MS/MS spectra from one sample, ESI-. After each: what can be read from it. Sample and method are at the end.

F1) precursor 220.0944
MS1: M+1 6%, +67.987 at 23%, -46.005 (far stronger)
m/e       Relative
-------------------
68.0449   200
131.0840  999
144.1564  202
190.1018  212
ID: Ion formula probably C7H14N3O5-. Another ion of the same compound would help confirm this. RT = 768 s Collision energy 53.
Annotated peaks: 131.0840 C5H11N2O2-

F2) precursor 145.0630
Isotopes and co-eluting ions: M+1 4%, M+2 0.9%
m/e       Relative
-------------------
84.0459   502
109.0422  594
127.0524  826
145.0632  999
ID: Likely formula C5H10N2O3 ([M-H]-, ion C5H9N2O3-). RT = 757 s Collision energy 53.
Chance of each structure for C5H10N2O3 [M-H]-: Glutamine, NC(=O)CCC(N)C(=O)O, p=10%; not listed, p=90%
Annotated peaks: 145.0632 C5H9N2O3- (precursor); 127.0524 C5H7N2O2-; 84.0459 C4H6NO-

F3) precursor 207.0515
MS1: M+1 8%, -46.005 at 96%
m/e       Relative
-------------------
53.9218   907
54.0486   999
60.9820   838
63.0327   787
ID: Ion formula C7H11O7-; adduct and structure open. This scan alone may not settle the call. Some main peaks are unassigned, so the spectrum may be mixed. RT = 761 s Collision energy 53.

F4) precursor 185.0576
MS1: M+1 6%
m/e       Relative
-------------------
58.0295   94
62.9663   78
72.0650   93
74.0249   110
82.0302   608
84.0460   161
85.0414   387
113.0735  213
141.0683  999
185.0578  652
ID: Likely formula C7H10N2O4 ([M-H]-, ion C7H9N2O4-). RT = 758 s Collision energy 53.
Chance of each structure for C7H10N2O4 [M-H]-: aspartyl-alanyl-diketopiperazine, CC1NC(=O)C(CC(=O)O)NC1=O, p=7%; O=C(O)CCC1NC(=O)CNC1=O, p=3%; not listed, p=90%
Annotated peaks: 185.0578 C7H9N2O4- (precursor); 141.0683 C6H9N2O2-; 85.0414 C3H5N2O-; 84.0460 C4H6NO-; 82.0302 C4H4NO-; 74.0249 C2H4NO2-; 58.0295 C2H4NO-

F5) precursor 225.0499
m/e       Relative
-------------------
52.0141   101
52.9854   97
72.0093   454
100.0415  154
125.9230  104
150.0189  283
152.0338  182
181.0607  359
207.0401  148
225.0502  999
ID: Losses from the precursor: H2O to 207.0401, CO2 to 181.0607, C2H5NO2 to 150.0189. The spectrum may be mixed. RT = 758 s Collision energy 53.

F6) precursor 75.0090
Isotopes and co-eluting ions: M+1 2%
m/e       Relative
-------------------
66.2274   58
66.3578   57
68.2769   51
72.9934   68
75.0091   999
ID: Ion formula probably C2H3O3-. May be an in-source fragment. RT = 761 s Collision energy 53.

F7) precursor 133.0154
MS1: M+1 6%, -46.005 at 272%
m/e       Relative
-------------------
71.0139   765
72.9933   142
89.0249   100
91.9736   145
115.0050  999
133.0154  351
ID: Losses from the precursor: H2O to 115.0050, CO2 to 89.0249. RT = 764 s Collision energy 53.

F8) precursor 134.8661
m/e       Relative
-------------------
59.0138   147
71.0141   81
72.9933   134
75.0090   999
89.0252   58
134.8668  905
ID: Unknown. The spectrum may be mixed. RT = 755 s Collision energy 53.

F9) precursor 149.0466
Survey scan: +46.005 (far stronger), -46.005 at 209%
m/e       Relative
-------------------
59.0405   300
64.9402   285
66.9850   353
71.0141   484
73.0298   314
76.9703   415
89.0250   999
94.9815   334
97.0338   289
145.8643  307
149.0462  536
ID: Ion formula probably C6H5N4O-. This scan alone may not settle the call. Some main peaks are unassigned, so the spectrum may be mixed. RT = 768 s Collision energy 53.

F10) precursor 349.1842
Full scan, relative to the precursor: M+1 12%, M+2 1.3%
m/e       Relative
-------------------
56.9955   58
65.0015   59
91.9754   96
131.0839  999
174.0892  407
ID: Ion formula C12H25N6O6-; adduct and structure open. This scan alone may not settle the call. RT = 761 s Collision energy 53.
Annotated peaks: 174.0892 C6H12N3O3-; 131.0839 C5H11N2O2-

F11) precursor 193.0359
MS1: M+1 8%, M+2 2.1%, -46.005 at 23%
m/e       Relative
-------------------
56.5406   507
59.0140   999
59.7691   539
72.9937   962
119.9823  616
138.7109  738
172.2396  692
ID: Ion formula probably C6H9O7-. Another ion of the same compound would help confirm this. Some main peaks are unassigned, so the spectrum may be mixed. RT = 755 s Collision energy 53.

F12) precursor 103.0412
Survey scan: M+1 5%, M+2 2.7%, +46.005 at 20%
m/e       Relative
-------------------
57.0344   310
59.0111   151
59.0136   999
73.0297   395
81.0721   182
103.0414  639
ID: No confident match or formula. RT = 754 s Collision energy 53.

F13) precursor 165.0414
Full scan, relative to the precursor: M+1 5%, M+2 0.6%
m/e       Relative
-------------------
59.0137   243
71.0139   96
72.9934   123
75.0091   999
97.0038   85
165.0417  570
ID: Likely formula C5H10O6 ([M-H]-, ion C5H9O6-). RT = 751 s Collision energy 53.
Chance of each structure for C5H10O6 [M-H]-: Xylonic acid, O=C(O)C(O)C(O)C(O)CO, p=30%; not listed, p=70%
Annotated peaks: 165.0417 C5H9O6- (precursor); 75.0091 C2H3O3-; 72.9934 C2HO3-; 71.0139 C3H3O2-; 59.0137 C2H3O2-

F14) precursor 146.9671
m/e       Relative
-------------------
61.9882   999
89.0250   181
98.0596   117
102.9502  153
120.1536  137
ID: Reads as inorganic or metal-containing ion. This scan alone may not settle the call. The spectrum may be mixed. RT = 752 s Collision energy 53.

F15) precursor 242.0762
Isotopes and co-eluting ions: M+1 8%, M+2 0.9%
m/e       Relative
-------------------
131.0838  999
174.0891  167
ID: Ion formula probably C7H13N3NaO5-. Another ion of the same compound would help confirm this. RT = 761 s Collision energy 53.
Annotated peaks: 174.0891 C6H12N3O3-; 131.0838 C5H11N2O2-

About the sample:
Source: Rattus norvegicus
Instrument: Thermo Q Exactive Orbitrap
This injection: time: 3 weeks treatment; treatment: vehicle (saline); material: serum; health: control (group housed); chromatography: HILIC; SeQuant ZIC-HILIC (150 x 2.1mm,5um)
Title: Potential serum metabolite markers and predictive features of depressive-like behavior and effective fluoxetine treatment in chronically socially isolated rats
